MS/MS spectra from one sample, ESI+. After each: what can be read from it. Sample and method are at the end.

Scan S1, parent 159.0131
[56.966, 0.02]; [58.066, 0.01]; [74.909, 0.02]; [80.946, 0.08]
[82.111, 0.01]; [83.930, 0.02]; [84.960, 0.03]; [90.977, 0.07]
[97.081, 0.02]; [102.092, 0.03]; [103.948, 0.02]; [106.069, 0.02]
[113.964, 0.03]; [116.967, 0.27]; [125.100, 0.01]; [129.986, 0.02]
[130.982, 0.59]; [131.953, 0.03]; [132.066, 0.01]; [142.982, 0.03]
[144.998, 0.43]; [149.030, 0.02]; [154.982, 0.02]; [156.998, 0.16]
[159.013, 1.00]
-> Reads as inorganic or metal-containing ion.

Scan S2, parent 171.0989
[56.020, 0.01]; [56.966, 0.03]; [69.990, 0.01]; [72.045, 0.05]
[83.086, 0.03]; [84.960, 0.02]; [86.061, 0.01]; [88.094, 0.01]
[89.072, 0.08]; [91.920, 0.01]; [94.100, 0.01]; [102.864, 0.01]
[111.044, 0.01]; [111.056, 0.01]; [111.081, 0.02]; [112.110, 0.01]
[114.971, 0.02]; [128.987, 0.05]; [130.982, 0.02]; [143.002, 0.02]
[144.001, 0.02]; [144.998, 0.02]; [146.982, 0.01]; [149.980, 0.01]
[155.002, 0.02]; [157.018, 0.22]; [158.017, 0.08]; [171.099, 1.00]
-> Small ions: 111.056 C5H7N2O+.

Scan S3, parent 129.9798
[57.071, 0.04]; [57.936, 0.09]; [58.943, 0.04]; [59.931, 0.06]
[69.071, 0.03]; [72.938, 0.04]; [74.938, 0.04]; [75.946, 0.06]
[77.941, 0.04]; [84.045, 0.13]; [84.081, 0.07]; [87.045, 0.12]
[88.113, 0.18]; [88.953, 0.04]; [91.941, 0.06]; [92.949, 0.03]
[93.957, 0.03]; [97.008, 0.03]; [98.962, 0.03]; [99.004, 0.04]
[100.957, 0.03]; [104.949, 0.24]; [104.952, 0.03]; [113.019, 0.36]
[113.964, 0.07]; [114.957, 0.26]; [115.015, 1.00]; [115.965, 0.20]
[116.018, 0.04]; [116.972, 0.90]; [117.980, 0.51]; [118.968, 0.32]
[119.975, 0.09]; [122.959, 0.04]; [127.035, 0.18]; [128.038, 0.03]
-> Reads as inorganic or metal-containing ion.

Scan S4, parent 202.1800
[62.061, 0.19] [C2H8NO+ (loss of C9H16O)]; [66.972, 0.01]; [83.885, 0.01]; [84.081, 0.02]
[84.960, 0.05]; [85.065, 0.02] [C5H9O+ (loss of C6H15NO)]; [86.097, 0.01]; [102.092, 0.43] [C5H12NO+ (loss of C6H12O)]
[123.117, 0.02] [C9H15+ (loss of C2H9NO2)]; [126.128, 0.02]; [141.903, 0.01]; [146.118, 0.02] [C7H16NO2+ (loss of C4H8)]
[146.897, 0.01]; [157.017, 0.01]; [163.035, 0.02]; [202.180, 1.00] [C11H24NO2+ (precursor)]
-> [M+H]+ of C11H23NO2, probably 4-Hydroxy-1-(2-hydroxyethyl)-2,2,6,6-tetramethylpiperidine, CC1(C)CC(O)CC(C)(C)N1CCO. Likely class: Piperidines.
Structure candidates for C11H23NO2 [M+H]+, most likely first: 4-Hydroxy-1-(2-hydroxyethyl)-2,2,6,6-tetramethylpiperidine, CC1(C)CC(O)CC(C)(C)N1CCO (77%); 1-(2-hydroxyethyl)-2,2,5,6-tetramethylpiperidin-4-ol, CC1C(O)CC(C)(C)N(CCO)C1C (4%); 1-(2-hydroxyethyl)-2,2,5,5-tetramethylpiperidin-4-ol, CC1(C)CN(CCO)C(C)(C)CC1O (4%); other (15%)

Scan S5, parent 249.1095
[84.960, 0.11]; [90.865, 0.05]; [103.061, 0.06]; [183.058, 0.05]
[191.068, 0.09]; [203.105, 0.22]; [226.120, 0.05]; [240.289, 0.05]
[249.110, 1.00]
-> Tentative composition C12H18NaO4+. The call may need more than this one scan.

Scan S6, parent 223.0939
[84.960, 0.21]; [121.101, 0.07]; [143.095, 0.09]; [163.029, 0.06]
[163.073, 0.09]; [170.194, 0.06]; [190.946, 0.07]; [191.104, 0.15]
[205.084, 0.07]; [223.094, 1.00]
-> Tentative composition C10H16NaO4+.

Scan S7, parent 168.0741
[53.025, 0.04]; [56.966, 0.06]; [62.041, 0.05]; [70.882, 0.05]
[82.992, 0.05]; [84.960, 0.19]; [95.050, 0.07]; [107.086, 0.08]
[109.027, 0.19] [C4H6NaO2+ (loss of CH5N3)]; [121.102, 0.08]; [123.117, 0.06]; [130.982, 0.06]
[144.998, 0.08]; [150.064, 1.00] [C5H9N3NaO+ (loss of H2O)]; [168.075, 0.19] [C5H11N3NaO2+ (precursor)]
-> Tentatively 4-guanidinobutanoic acid, NC(N)=NCCCC(=O)O or a related isomer (C5H11N3O2, [M+Na]+). Likely class: Carboxylic acids and derivatives.
Structure candidates for C5H11N3O2 [M+Na]+, most likely first: 4-guanidinobutanoic acid, NC(N)=NCCCC(=O)O (33%); other (67%)

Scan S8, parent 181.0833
[55.935, 0.02]; [59.998, 0.01]; [84.960, 0.09]; [90.114, 0.02]
[93.070, 0.02]; [115.970, 0.01]; [116.966, 0.02]; [121.101, 0.02]
[123.042, 1.00] [C5H8NaO2+ (loss of C3H6O)]; [123.081, 0.04]; [130.982, 0.02]; [135.081, 0.02]
[139.076, 0.02]; [149.024, 0.03]; [158.017, 0.04]; [159.013, 0.12]
[163.039, 0.03]; [164.971, 0.01]; [169.933, 0.02]; [181.084, 0.60] [C8H14NaO3+ (precursor)]
-> Tentative composition C8H14NaO3+.
Structure candidates for C8H14O3 [M+Na]+, most likely first: 1-hydroxypropyl 2-methylbut-2-enoate, CC=C(C)C(=O)OC(O)CC (27%); 4-hydroxy-4-methylheptane-2,6-dione, CC(=O)CC(C)(O)CC(C)=O (9%); 1-hydroxypropyl 3-methylbut-2-enoate, CCC(O)OC(=O)C=C(C)C (7%); 6-hydroxy-6-methylheptane-2,4-dione, CC(=O)CC(=O)CC(C)(C)O (6%); other (51%)

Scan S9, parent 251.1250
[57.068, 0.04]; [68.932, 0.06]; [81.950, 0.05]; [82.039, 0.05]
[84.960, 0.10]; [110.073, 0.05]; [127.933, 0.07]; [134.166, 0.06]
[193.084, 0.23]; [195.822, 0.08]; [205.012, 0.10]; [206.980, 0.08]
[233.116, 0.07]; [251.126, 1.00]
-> Tentative composition C12H20NaO4+.

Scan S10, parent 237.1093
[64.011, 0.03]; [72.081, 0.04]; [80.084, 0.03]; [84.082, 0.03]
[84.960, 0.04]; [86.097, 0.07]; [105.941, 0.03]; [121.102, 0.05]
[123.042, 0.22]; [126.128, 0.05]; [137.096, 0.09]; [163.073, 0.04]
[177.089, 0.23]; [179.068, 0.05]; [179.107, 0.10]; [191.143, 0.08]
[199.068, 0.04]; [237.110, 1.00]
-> Losses from the precursor: C2H4O2 to 177.089. Small ions: 121.102 C9H13+, 72.081 C4H10N+.

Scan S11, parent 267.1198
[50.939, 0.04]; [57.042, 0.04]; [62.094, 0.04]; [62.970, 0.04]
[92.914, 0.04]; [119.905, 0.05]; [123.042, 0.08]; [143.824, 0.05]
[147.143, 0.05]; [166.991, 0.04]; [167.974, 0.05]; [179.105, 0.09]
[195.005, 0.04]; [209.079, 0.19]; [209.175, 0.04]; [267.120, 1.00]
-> Tentative composition C12H20NaO5+.

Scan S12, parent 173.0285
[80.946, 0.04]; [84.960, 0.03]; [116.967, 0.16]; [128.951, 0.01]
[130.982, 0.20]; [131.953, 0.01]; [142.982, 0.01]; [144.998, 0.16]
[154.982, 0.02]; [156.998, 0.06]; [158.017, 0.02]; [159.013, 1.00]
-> Probably not a sample metabolite as such: magnesium adduct ion, MgC4H6N4ONa+.

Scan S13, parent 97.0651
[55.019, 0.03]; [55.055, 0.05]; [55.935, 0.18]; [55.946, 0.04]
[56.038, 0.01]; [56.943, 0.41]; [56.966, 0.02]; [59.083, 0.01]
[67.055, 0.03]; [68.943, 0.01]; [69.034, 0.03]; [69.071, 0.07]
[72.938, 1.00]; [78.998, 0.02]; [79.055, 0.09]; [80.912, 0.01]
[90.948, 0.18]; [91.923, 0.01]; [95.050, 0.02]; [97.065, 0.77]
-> Tentative composition C6H9O+. The call may need more than this one scan. Much of the strong signal is not assigned to this ion.

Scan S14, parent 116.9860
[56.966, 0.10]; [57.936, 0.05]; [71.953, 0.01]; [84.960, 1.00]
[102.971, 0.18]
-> Reads as inorganic or metal-containing ion.

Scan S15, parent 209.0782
[57.071, 0.03] [C4H9+ (loss of C5H5NaO4)]; [83.086, 0.02] [C6H11+ (loss of C3H3NaO4)]; [84.960, 0.04]; [89.881, 0.02]
[92.972, 0.02]; [100.113, 0.03]; [103.948, 0.02]; [109.102, 0.03]
[111.081, 0.02] [C7H11O+ (loss of C2H3NaO3)]; [113.060, 0.02] [C6H9O2+ (loss of C3H5NaO2)]; [121.062, 0.03] [C6H10NaO+ (loss of C3H4O3)]; [149.060, 0.02] [C9H9O2+ (loss of H5NaO2)]
[151.076, 0.03] [C9H11O2+ (loss of H3NaO2)]; [163.073, 0.03] [C8H12NaO2+ (loss of CH2O2)]; [191.068, 0.05] [C9H12NaO3+ (loss of H2O)]; [209.079, 1.00] [C9H14NaO4+ (precursor)]
-> Tentative composition C9H14NaO4+.

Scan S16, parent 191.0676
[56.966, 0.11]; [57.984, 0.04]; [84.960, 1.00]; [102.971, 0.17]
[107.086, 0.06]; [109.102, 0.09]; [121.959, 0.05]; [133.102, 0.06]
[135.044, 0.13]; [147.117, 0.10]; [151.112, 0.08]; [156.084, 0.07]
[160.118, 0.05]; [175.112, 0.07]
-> Tentative composition C9H12NaO3+. Another ion of the same compound would help confirm this. Much of the strong signal is not assigned to this ion.

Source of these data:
MS platform: Q Exactive
Preparation in this study: Chemical standards in a 96-well plate analysed by LC-MS/MS on a Q Exactive, positive mode.
Method: positive mode, Q Exactive
Run type: standard
Material: chemical standard
Data set: MSMS-Chooser - GNPS00004
MassIVE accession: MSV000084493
